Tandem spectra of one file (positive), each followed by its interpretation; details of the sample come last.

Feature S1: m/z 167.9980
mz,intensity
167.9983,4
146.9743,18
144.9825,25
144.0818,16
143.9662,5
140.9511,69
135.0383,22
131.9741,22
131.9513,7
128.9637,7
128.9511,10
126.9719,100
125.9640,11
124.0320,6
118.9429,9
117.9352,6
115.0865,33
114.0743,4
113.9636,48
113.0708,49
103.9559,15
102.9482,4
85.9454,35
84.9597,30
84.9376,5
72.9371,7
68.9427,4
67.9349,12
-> Likely inorganic or metal-containing ion. RT = 738 s

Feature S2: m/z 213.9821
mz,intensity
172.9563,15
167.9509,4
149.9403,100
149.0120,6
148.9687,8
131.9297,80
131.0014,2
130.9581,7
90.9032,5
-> Likely inorganic or metal-containing ion. RT = 738 s

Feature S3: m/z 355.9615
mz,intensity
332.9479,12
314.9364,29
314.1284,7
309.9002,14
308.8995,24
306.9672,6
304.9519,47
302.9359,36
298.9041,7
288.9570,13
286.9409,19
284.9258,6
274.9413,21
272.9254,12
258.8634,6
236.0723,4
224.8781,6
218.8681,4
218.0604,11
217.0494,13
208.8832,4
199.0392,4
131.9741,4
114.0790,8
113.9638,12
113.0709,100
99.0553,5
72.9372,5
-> Likely inorganic or metal-containing ion. RT = 739 s

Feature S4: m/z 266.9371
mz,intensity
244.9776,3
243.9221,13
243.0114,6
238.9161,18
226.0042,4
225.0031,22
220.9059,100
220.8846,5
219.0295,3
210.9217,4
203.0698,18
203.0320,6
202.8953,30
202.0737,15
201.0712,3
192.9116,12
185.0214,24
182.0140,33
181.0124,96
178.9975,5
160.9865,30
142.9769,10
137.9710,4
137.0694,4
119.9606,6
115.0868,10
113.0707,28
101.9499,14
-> Likely inorganic or metal-containing ion. A better scan would help confirm this. RT = 739 s

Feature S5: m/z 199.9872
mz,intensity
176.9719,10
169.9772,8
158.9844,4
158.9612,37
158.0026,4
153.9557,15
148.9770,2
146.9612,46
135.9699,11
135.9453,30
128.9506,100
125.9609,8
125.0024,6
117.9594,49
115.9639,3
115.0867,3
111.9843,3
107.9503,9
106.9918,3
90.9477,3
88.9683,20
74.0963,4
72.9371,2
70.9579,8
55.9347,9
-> Likely inorganic or metal-containing ion. RT = 740 s

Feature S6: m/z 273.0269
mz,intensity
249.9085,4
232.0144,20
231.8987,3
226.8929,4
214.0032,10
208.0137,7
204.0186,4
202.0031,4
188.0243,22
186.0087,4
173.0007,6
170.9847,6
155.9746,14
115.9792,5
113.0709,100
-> Probably not a sample metabolite as such: iron adduct ion, FeC7H13N4O4+. RT = 740 s

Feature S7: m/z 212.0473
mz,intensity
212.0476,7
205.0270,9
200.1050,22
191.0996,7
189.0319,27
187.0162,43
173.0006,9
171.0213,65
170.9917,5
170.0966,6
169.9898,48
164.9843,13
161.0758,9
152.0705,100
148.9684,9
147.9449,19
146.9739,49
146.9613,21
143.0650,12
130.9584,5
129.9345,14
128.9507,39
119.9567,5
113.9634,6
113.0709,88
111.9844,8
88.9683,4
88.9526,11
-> Probably not a sample metabolite as such: iron adduct ion, FeC7H14N3O+. RT = 741 s

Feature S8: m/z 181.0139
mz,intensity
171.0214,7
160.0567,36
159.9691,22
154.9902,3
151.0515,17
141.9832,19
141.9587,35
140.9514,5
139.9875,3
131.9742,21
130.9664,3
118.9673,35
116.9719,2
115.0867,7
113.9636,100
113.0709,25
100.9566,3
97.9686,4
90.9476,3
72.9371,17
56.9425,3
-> Likely inorganic or metal-containing ion. A better scan would help confirm this. RT = 741 s

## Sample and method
Species: Hylobates lar
Mass spectrometer: Q Exactive
Method: LC-MS/MS, Q Exactive, DDA
Extract: 50% methanol
Material: feces
Title: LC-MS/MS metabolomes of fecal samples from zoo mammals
Keywords: Feces
Accession: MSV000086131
